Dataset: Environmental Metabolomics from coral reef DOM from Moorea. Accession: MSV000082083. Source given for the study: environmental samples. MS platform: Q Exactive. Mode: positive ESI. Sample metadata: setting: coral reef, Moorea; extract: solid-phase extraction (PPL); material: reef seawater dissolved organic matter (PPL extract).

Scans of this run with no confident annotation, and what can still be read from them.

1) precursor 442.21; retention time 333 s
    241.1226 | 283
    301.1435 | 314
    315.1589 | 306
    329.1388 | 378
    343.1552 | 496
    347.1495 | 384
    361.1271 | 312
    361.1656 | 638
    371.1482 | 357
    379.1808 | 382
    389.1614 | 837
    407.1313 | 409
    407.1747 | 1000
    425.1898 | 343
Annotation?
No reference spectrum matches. No confident formula.

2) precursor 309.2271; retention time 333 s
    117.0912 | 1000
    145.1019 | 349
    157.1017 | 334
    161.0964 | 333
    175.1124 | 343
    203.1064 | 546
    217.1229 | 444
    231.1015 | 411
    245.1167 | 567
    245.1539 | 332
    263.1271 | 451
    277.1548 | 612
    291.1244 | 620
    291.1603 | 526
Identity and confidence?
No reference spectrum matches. No confident formula. Low-mass fragments fit 117.0912 C6H13O2+.

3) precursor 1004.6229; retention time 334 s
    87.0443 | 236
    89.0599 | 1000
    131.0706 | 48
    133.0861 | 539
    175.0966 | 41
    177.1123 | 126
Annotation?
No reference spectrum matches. No confident formula. Low-mass fragments fit 133.0861 C6H13O3+, 89.0599 C4H9O2+, 87.0443 C4H7O2+.

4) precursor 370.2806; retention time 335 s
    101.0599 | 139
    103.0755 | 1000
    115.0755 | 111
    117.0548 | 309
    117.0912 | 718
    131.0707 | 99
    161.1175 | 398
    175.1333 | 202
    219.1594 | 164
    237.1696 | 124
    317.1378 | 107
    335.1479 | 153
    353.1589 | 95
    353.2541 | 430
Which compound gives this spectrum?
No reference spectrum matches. No confident formula. Low-mass fragments fit 161.1175 C8H17O3+, 131.0707 C6H11O3+, 117.0912 C6H13O2+, 117.0548 C5H9O3+, 115.0755 C6H11O2+, 103.0755 C5H11O2+, 101.0599 C5H9O2+.

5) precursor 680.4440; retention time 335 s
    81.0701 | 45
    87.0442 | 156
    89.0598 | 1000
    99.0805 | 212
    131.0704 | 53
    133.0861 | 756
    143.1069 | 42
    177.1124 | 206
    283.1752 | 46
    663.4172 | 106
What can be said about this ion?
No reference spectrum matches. No confident formula. Low-mass fragments fit 133.0861 C6H13O3+, 131.0704 C6H11O3+, 99.0805 C6H11O+, 89.0598 C4H9O2+, 87.0442 C4H7O2+.

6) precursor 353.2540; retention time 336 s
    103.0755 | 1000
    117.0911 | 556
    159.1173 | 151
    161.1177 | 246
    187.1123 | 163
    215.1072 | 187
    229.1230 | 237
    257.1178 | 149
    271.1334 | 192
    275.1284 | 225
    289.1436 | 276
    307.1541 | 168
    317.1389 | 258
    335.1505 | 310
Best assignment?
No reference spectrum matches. No confident formula. Low-mass fragments fit 161.1177 C8H17O3+, 117.0911 C6H13O2+, 103.0755 C5H11O2+.

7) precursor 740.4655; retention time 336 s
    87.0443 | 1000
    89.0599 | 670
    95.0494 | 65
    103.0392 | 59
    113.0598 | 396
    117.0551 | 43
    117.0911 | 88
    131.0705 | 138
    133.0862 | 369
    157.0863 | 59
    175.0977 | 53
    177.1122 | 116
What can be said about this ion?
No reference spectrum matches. No confident formula. Low-mass fragments fit 157.0863 C8H13O3+, 133.0862 C6H13O3+, 131.0705 C6H11O3+, 117.0911 C6H13O2+, 113.0598 C6H9O2+, 103.0392 C4H7O3+, 95.0494 C6H7O+, 89.0599 C4H9O2+, 87.0443 C4H7O2+.

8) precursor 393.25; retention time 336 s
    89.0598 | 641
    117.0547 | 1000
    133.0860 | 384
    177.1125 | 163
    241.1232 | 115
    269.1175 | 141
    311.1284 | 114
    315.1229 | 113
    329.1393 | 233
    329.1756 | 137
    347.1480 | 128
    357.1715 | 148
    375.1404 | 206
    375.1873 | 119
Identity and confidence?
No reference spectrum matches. No confident formula. Low-mass fragments fit 133.0860 C6H13O3+, 117.0547 C5H9O3+, 89.0598 C4H9O2+.

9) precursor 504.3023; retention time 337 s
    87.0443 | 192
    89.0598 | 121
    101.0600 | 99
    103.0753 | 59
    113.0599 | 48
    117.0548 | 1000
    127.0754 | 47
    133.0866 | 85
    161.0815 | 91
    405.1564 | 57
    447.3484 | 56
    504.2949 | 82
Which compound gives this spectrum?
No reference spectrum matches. No confident formula. Low-mass fragments fit 161.0815 C7H13O4+, 133.0866 C6H13O3+, 117.0548 C5H9O3+, 103.0753 C5H11O2+, 101.0600 C5H9O2+, 89.0598 C4H9O2+, 87.0443 C4H7O2+.

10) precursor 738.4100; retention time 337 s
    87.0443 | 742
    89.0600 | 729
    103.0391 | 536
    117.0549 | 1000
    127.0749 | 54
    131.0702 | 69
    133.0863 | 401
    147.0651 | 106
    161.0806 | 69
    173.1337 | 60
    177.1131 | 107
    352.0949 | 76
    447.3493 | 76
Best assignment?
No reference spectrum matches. No confident formula. Low-mass fragments fit 133.0863 C6H13O3+, 131.0702 C6H11O3+, 117.0549 C5H9O3+, 103.0391 C4H7O3+, 89.0600 C4H9O2+, 87.0443 C4H7O2+.

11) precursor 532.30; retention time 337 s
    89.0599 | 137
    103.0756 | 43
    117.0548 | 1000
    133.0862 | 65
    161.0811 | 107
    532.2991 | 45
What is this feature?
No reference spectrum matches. No confident formula. Low-mass fragments fit 161.0811 C7H13O4+, 133.0862 C6H13O3+, 117.0548 C5H9O3+, 89.0599 C4H9O2+.

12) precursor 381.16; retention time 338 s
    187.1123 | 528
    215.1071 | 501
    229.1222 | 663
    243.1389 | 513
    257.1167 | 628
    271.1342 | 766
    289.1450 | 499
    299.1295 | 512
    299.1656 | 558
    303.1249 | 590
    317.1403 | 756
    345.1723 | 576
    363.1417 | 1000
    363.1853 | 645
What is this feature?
Reads as calcium adduct ion (CaC15H32NO5Cl+). Estimated probability 0.58.

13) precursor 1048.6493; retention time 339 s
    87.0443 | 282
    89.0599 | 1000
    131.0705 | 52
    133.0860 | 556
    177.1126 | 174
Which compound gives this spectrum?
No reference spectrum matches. No confident formula. Low-mass fragments fit 133.0860 C6H13O3+, 131.0705 C6H11O3+, 89.0599 C4H9O2+, 87.0443 C4H7O2+.

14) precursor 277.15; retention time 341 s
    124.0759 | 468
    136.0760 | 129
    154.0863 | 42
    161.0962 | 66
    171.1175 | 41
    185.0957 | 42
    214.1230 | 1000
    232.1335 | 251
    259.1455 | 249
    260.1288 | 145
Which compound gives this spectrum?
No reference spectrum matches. No confident formula.

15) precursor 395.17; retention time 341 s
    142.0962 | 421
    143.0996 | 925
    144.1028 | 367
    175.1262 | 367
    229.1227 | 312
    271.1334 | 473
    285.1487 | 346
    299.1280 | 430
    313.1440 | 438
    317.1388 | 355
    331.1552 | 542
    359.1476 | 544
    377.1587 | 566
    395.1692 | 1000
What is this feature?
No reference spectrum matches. No confident formula.

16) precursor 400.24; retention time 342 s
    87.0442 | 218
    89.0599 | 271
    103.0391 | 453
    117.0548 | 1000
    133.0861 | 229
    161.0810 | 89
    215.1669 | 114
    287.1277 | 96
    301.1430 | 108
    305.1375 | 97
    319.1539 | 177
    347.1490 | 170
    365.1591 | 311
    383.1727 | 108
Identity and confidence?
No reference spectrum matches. No confident formula. Low-mass fragments fit 161.0810 C7H13O4+, 133.0861 C6H13O3+, 117.0548 C5H9O3+, 103.0391 C4H7O3+, 89.0599 C4H9O2+, 87.0442 C4H7O2+.

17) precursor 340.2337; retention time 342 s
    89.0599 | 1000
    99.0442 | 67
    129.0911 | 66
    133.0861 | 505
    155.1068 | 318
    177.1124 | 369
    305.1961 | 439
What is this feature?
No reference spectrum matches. No confident formula. Low-mass fragments fit 133.0861 C6H13O3+, 129.0911 C7H13O2+, 99.0442 C5H7O2+, 89.0599 C4H9O2+.

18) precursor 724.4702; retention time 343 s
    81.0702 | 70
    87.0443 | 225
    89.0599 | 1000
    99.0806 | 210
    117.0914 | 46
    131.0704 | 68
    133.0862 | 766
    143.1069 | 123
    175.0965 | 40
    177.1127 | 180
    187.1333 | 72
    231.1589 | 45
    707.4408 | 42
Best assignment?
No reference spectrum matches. No confident formula. Low-mass fragments fit 143.1069 C8H15O2+, 133.0862 C6H13O3+, 131.0704 C6H11O3+, 99.0806 C6H11O+, 89.0599 C4H9O2+, 87.0443 C4H7O2+, 81.0702 C6H9+.

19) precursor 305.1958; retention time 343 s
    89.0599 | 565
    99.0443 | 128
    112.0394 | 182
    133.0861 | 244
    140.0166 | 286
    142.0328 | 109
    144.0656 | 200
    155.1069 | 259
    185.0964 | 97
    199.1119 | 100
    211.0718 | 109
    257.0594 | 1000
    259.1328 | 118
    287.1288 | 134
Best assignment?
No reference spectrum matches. No confident formula. Low-mass fragments fit 155.1069 C9H15O2+, 133.0861 C6H13O3+, 112.0394 C5H6NO2+, 99.0443 C5H7O2+, 89.0599 C4H9O2+.

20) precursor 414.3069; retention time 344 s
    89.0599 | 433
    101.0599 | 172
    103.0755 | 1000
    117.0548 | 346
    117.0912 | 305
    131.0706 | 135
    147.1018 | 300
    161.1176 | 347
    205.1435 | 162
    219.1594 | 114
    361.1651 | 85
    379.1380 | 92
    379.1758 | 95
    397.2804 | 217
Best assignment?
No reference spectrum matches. No confident formula. Low-mass fragments fit 161.1176 C8H17O3+, 147.1018 C7H15O3+, 131.0706 C6H11O3+, 117.0912 C6H13O2+, 117.0548 C5H9O3+, 103.0755 C5H11O2+, 101.0599 C5H9O2+, 89.0599 C4H9O2+.

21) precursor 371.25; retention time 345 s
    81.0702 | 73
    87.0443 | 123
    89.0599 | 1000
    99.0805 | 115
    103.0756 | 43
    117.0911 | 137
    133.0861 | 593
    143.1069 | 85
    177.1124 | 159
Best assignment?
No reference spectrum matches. No confident formula. Low-mass fragments fit 143.1069 C8H15O2+, 133.0861 C6H13O3+, 117.0911 C6H13O2+, 99.0805 C6H11O+, 89.0599 C4H9O2+, 87.0443 C4H7O2+, 81.0702 C6H9+.

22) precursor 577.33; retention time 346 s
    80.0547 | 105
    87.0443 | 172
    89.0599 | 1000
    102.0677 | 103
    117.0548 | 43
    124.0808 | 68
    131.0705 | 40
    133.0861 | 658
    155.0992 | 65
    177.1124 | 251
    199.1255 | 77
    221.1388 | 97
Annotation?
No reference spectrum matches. No confident formula. Low-mass fragments fit 133.0861 C6H13O3+, 89.0599 C4H9O2+, 87.0443 C4H7O2+.

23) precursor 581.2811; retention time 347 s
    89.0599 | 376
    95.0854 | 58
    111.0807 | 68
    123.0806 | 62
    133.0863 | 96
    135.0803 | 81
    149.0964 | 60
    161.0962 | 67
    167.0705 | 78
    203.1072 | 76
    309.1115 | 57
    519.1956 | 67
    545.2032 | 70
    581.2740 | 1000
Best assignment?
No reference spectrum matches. No confident formula. Low-mass fragments fit 149.0964 C10H13O+, 135.0803 C9H11O+, 133.0863 C6H13O3+, 123.0806 C8H11O+, 111.0807 C7H11O+, 95.0854 C7H11+, 89.0599 C4H9O2+.

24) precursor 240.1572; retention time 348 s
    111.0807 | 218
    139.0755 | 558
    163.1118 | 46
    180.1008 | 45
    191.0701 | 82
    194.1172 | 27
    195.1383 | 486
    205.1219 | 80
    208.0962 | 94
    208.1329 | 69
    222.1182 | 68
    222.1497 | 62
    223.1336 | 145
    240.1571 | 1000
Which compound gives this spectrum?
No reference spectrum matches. No confident formula.

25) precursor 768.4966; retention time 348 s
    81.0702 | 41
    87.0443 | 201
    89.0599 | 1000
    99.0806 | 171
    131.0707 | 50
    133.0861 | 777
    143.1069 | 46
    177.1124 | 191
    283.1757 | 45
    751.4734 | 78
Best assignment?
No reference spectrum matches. No confident formula. Low-mass fragments fit 133.0861 C6H13O3+, 131.0707 C6H11O3+, 99.0806 C6H11O+, 89.0599 C4H9O2+, 87.0443 C4H7O2+.

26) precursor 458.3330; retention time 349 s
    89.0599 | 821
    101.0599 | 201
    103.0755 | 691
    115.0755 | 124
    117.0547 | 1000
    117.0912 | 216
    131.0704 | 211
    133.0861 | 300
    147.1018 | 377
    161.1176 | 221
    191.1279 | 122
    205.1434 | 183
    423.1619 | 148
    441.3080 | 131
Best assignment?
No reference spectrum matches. No confident formula. Low-mass fragments fit 161.1176 C8H17O3+, 147.1018 C7H15O3+, 133.0861 C6H13O3+, 131.0704 C6H11O3+, 117.0912 C6H13O2+, 117.0547 C5H9O3+, 115.0755 C6H11O2+, 103.0755 C5H11O2+, 101.0599 C5H9O2+, 89.0599 C4H9O2+.

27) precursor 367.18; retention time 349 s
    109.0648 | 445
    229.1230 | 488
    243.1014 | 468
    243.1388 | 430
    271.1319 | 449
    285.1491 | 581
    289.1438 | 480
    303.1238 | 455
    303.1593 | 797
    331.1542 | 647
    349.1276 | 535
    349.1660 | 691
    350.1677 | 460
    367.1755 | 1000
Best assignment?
Reads as calcium adduct ion (CaC18H31O5+). Estimated probability 0.52.

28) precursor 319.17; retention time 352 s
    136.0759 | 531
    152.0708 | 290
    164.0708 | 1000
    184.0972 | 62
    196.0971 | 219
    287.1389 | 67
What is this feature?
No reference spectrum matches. No confident formula.

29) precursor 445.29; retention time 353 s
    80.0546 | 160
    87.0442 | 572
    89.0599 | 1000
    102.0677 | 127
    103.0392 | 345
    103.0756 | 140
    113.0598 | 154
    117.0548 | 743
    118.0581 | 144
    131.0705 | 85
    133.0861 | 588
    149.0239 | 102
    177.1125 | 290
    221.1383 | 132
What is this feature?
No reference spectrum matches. No confident formula. Low-mass fragments fit 133.0861 C6H13O3+, 131.0705 C6H11O3+, 117.0548 C5H9O3+, 113.0598 C6H9O2+, 103.0756 C5H11O2+, 103.0392 C4H7O3+, 89.0599 C4H9O2+, 87.0442 C4H7O2+.
